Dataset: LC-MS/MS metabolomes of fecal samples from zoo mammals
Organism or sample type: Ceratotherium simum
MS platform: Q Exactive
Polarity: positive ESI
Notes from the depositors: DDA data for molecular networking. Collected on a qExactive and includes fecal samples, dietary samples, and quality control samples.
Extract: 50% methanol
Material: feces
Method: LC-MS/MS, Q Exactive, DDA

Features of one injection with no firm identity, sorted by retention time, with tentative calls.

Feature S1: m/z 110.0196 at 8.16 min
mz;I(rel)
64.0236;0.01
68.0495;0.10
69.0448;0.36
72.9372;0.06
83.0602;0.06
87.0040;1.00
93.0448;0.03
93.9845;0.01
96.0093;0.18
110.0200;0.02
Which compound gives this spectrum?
Reads as magnesium adduct ion (MgC2H4N3O+). This scan alone may not settle the call.

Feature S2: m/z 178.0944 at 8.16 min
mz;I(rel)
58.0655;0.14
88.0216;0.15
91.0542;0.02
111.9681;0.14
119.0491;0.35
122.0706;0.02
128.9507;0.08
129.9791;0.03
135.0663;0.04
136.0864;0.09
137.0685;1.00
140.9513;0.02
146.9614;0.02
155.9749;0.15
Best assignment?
By mass alone: 136.0864 C7H10N3+, 58.0655 C3H8N+.

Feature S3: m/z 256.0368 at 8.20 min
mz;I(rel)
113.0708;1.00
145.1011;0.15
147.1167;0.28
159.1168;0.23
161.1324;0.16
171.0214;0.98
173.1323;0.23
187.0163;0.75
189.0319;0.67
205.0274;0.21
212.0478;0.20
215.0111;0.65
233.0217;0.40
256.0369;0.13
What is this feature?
Losses from the precursor: CO2 to 212.0478. By mass alone: 113.0708 C5H9N2O+.

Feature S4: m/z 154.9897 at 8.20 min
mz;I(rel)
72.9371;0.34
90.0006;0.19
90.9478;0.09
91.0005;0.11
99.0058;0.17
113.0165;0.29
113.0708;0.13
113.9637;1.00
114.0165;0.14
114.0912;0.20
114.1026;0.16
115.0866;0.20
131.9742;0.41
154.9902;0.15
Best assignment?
Reads as iron adduct ion (FeC4H7N2O+).

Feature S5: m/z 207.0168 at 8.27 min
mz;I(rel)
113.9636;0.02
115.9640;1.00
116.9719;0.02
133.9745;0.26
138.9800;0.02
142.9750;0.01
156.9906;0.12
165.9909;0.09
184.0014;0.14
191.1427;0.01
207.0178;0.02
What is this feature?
Likely inorganic or metal-containing ion.

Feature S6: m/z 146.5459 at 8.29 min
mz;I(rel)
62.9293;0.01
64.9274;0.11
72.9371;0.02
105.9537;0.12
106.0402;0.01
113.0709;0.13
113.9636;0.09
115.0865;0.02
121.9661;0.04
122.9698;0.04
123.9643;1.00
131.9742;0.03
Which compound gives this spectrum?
Likely inorganic or metal-containing ion.

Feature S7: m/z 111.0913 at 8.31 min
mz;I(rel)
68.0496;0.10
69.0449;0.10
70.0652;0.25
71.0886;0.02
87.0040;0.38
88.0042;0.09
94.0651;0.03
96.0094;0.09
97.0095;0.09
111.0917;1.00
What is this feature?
The ion is C6H11N2+. This ion alone may not settle the call.

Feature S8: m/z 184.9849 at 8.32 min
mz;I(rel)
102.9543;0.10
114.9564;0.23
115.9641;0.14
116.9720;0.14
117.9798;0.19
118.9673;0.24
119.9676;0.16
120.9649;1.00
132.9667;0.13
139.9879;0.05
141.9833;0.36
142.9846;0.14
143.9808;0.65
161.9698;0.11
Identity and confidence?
Likely inorganic or metal-containing ion.

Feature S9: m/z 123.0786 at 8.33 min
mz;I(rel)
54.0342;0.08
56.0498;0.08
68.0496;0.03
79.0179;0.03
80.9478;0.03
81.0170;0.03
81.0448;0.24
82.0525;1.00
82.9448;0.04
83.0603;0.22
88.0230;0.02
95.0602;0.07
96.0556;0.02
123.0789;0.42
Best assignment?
By mass alone: 95.0602 C5H7N2+, 83.0603 C4H7N2+, 81.0448 C4H5N2+, 56.0498 C3H6N+, 54.0342 C3H4N+.

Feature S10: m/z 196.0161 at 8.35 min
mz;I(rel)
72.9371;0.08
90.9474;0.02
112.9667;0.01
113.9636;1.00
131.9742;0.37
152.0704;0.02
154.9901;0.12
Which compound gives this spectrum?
Likely inorganic or metal-containing ion.

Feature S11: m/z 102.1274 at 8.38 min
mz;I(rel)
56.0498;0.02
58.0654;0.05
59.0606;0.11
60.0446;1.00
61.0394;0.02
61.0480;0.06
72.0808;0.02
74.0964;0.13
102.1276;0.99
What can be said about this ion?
The ion is C6H16N+. Possibly formed in the source.

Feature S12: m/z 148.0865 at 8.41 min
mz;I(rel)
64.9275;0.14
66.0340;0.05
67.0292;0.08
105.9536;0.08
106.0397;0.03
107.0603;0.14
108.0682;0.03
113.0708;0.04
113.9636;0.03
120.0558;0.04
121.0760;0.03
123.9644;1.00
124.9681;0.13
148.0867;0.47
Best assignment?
Best ion formula, uncertain: C8H10N3+. Much of the strong signal is not assigned to this ion.

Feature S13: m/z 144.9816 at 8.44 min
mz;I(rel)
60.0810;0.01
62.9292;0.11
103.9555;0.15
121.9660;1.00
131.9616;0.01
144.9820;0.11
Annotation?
Likely inorganic or metal-containing ion.

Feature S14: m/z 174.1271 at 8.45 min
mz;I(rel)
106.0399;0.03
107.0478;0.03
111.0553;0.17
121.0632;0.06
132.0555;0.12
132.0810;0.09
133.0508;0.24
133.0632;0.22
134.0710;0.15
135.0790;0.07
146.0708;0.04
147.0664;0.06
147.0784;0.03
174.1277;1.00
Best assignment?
Best ion formula, uncertain: C12H16N+. The call may need more than this one scan.

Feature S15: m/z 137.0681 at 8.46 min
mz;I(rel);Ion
54.0342;0.15;C3H4N+
55.0420;0.11;
56.0498;0.18;C3H6N+
68.0495;0.37;C4H6N+
69.0447;0.15;C3H5N2+
81.0447;0.19;C4H5N2+
83.0604;0.11;C4H7N2+
95.0602;1.00;C5H7N2+
96.0555;0.66;
96.0683;0.60;
97.0635;0.10;
108.0555;0.11;
109.0761;0.74;
110.0712;0.28;
What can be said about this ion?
Tentatively 1,3-Dimethyl-2-imidazolidinone, CN1CCN(C)C1=O (C5H10N2O, [M+Na]+). This ion alone may not settle the call.

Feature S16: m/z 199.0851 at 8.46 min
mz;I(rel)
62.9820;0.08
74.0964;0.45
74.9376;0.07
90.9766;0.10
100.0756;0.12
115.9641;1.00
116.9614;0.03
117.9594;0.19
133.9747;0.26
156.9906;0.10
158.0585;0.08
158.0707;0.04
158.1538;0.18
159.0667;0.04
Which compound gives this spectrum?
By mass alone: 74.0964 C4H12N+.

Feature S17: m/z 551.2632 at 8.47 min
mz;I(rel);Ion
53.0742;0.02;
210.0301;0.03;
243.1306;0.03;
478.2364;0.24;C32H32NO3+
523.2706;0.05;C32H35N4O3+
551.2667;1.00;C33H35N4O4+ precursor
What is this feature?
Best ion formula, uncertain: C33H35N4O4+.

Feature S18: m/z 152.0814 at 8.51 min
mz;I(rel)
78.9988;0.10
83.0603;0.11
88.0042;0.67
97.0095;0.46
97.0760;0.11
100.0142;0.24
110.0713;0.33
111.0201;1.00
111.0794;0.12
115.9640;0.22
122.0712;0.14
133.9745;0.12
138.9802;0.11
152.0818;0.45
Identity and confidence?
The ion is C7H10N3O+. This scan alone may not settle the call.

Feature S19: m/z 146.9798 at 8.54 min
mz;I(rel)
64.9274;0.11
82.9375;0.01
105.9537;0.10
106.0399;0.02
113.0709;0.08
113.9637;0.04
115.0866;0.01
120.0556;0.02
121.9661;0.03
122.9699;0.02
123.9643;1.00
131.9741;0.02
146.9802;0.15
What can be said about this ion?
Likely inorganic or metal-containing ion.

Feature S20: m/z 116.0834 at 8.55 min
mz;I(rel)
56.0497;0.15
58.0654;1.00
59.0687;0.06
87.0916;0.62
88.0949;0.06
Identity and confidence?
By mass alone: 58.0654 C3H8N+, 56.0497 C3H6N+.

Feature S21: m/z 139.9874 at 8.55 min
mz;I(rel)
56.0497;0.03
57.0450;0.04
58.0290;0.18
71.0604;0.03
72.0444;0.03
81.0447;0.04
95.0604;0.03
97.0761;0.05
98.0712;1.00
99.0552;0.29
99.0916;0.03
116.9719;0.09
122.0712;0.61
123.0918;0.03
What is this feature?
Likely inorganic or metal-containing ion. This scan alone may not settle the call.

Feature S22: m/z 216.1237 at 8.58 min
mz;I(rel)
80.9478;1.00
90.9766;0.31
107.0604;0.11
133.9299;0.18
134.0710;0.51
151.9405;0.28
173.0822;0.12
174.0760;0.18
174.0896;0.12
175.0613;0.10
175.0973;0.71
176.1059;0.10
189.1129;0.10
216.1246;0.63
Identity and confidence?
The ion is C11H14N5+.

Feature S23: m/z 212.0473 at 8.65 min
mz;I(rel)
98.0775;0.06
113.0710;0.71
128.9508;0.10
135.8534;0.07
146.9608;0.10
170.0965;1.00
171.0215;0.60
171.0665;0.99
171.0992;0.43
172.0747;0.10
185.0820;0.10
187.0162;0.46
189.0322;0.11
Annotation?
Reads as iron adduct ion (FeC7H14N3O+). This scan alone may not settle the call.

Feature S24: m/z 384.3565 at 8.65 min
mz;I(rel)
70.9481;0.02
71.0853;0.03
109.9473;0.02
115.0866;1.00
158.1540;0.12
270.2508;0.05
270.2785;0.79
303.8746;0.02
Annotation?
Formula candidates: C22H46N3O2+, score 0.62. The first would be C22H45N3O2 as [M+H]+. If C22H46N3O2+: assigned ions: 270.2785 C17H36NO+, 158.1540 C9H20NO+, 115.0866 C5H11N2O+.

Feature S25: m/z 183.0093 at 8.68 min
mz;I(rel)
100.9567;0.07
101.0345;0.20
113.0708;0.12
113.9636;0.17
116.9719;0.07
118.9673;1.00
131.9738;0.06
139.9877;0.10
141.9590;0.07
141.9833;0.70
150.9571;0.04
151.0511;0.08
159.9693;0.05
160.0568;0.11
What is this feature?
Likely inorganic or metal-containing ion.

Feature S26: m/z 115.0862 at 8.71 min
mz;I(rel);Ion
56.0498;0.03;C3H6N+
58.0654;0.21;C3H8N+
87.0917;0.14;C4H11N2+
115.0865;1.00;C5H11N2O+ precursor
What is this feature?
Likely formula C5H10N2O ([M+H]+, ion C5H11N2O+).
Chance of each structure for C5H10N2O [M+H]+: 1,3-Dimethyl-2-imidazolidinone, CN1CCN(C)C1=O (0.34); 1-methylpiperazin-2-one, CN1CCNCC1=O (0.07); not listed (0.59)

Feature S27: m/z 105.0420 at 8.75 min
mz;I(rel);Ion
51.0234;0.01;
54.0342;0.01;
55.0182;0.21;
63.0231;0.02;
64.0160;1.00;C2H3NNa+
64.0186;0.61;C4H2N+
78.0341;0.07;
79.0293;0.05;
82.0287;0.02;
105.0447;0.44;
What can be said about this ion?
Best ion formula, uncertain: C4H6N2Na+. This scan alone may not settle the call.

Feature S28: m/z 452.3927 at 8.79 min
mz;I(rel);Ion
57.0702;0.02;
65.9679;0.02;
71.0854;0.02;
80.8845;0.02;
89.0597;1.00;
109.8850;0.02;
133.0859;0.76;
151.0964;0.09;C6H15O4+
177.1118;0.05;
183.8241;0.03;
195.1220;0.03;
239.1491;0.24;C10H23O6+
371.1623;0.32;
What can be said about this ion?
[M+NH4]+ of C24H50O6; probably CCCCCCCCCCCCCCOCCOCCOCCOCCOCCO or a near isomer. Class: Organooxygen compounds.
Chance of each structure for C24H50O6 [M+NH4]+: CCCCCCCCCCCCCCOCCOCCOCCOCCOCCO (0.73); not listed (0.27)

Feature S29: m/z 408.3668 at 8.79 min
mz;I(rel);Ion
50.0038;0.02;
59.0347;0.02;
70.9380;0.02;
72.0106;0.02;
75.9514;0.02;
89.0597;1.00;
90.9765;0.03;
107.0703;0.10;C4H11O3+
133.0859;0.55;
151.0968;0.09;C6H15O4+
158.1975;0.02;
177.1123;0.08;
195.1224;0.43;C8H19O5+
Best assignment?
Tentatively 2-[2-[2-(2-tetradecoxyethoxy)ethoxy]ethoxy]ethanol, CCCCCCCCCCCCCCOCCOCCOCCOCCO or a related isomer (C22H46O5, [M+NH4]+). Class: Organooxygen compounds.
Chance of each structure for C22H46O5 [M+NH4]+: 2-[2-[2-(2-tetradecoxyethoxy)ethoxy]ethoxy]ethanol, CCCCCCCCCCCCCCOCCOCCOCCOCCO (0.65); not listed (0.35)
